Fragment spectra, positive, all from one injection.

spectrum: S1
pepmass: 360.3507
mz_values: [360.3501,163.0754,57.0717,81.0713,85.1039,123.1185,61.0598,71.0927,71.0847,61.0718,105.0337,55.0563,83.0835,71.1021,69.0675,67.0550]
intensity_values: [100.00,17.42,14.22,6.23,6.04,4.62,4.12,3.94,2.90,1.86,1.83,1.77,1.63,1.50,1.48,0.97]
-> Fragments with one fitting formula: 71.0847 C5H11+, 67.0550 C5H7+. No confident formula. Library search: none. Retention 9.3 min.

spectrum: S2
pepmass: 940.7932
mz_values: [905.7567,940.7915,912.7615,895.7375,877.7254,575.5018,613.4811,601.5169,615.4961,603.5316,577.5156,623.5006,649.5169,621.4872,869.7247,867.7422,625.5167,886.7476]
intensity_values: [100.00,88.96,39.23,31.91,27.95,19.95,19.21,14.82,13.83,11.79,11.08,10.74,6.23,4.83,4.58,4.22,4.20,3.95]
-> Tentative composition C59H106NO7+. This scan alone may not settle the call. Retention 9.3 min.
Fragment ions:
- 575.5018 C37H67O4+
- 577.5156 C37H69O4+
- 601.5169 C39H69O4+
- 603.5316 C39H71O4+
- 613.4811 C39H65O5+
- 615.4961 C39H67O5+
- 623.5006 C41H67O4+
- 625.5167 C41H69O4+
- 867.7422 C56H99O6+ loss of C3H7NO
- 869.7247 C55H97O7+ loss of C4H9N
- 877.7254 C57H97O6+ loss of C2H9NO
- 895.7375 C57H99O7+ loss of C2H7N
- 905.7567 C59H101O6+ loss of H2O + NH3
- 912.7615 C57H102NO7+ loss of C2H4
- 940.7915 C59H106NO7+ (precursor)

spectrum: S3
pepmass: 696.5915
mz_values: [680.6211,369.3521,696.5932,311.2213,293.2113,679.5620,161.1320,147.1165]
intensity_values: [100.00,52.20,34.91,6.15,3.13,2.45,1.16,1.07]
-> Tentative composition C45H78NO4+. This scan alone may not settle the call. Much of the strong signal is not assigned to this ion. Retention 9.3 min.

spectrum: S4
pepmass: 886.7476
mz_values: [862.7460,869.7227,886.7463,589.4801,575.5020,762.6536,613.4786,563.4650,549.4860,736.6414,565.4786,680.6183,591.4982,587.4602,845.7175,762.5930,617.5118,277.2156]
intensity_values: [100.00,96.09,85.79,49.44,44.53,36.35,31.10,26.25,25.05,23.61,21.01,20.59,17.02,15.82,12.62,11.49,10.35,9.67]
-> Composition C55H100NO7+; not identified further. Class: Glycerolipids. This scan alone may not settle the call. Retention 9.3 min.
Fragment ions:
- 277.2156 C18H29O2+
- 549.4860 C35H65O4+
- 563.4650 C35H63O5+
- 565.4786 C35H65O5+
- 575.5020 C37H67O4+
- 589.4801 C37H65O5+
- 591.4982 C37H67O5+
- 613.4786 C39H65O5+
- 617.5118 C39H69O5+
- 680.6183 C42H82NO5+
- 736.6414 C45H86NO6+
- 762.6536 C47H88NO6+
- 845.7175 C53H97O7+ loss of C2H3N
- 869.7227 C55H97O7+ loss of NH3
- 886.7463 C55H100NO7+ (precursor)

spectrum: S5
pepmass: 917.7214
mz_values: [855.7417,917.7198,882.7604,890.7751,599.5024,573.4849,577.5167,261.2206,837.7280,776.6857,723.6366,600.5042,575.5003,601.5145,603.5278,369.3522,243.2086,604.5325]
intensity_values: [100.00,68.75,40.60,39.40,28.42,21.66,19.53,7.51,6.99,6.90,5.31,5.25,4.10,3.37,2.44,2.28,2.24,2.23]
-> Tentative composition C57H98NaO7+. This ion alone may not settle the call. Much of the strong signal is not assigned to this ion. Retention 9.3 min.

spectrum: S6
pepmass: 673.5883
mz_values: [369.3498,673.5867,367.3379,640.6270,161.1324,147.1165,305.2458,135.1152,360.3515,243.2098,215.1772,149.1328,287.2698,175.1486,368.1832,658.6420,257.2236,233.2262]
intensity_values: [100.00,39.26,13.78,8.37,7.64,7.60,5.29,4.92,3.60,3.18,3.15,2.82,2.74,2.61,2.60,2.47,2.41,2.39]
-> Tentatively the lipid CE 20:4 (C47H76O2, [M+H]+). This scan alone may not settle the call. Retention 9.4 min.
Fragment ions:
- 147.1165 C11H15+
- 161.1324 C12H17+
- 305.2458 C20H33O2+
- 367.3379 C27H43+
- 369.3498 C27H45+
- 673.5867 C47H77O2+ (precursor)

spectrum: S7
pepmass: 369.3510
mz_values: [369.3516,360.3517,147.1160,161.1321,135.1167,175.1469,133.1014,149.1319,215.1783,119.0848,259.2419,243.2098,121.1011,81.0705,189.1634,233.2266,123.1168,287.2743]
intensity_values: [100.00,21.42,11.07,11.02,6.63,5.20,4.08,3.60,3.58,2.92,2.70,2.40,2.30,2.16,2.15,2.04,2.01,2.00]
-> Composition C27H45+; not identified further. May be an in-source fragment. Retention 9.3 min.
Fragment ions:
- 81.0705 C6H9+
- 119.0848 C9H11+
- 121.1011 C9H13+
- 123.1168 C9H15+
- 133.1014 C10H13+
- 135.1167 C10H15+
- 147.1160 C11H15+
- 149.1319 C11H17+
- 161.1321 C12H17+
- 175.1469 C13H19+
- 189.1634 C14H21+
- 215.1783 C16H23+
- 233.2266 C17H29+
- 243.2098 C18H27+
- 259.2419 C19H31+
- 287.2743 C21H35+ loss of C6H10
- 369.3516 C27H45+ (precursor)

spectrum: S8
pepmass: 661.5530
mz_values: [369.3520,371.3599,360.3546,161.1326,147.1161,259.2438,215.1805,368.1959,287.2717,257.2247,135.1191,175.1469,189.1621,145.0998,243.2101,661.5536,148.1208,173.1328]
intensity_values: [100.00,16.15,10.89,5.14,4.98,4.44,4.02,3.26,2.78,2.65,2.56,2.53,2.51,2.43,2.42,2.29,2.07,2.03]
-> Fragments with one fitting formula: 161.1326 C12H17+. Tentative formulas, best first: C40H73N2O5+ 0.31. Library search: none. Retention 9.3 min.

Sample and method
Species: Homo sapiens
This injection: material: plasma
Dataset: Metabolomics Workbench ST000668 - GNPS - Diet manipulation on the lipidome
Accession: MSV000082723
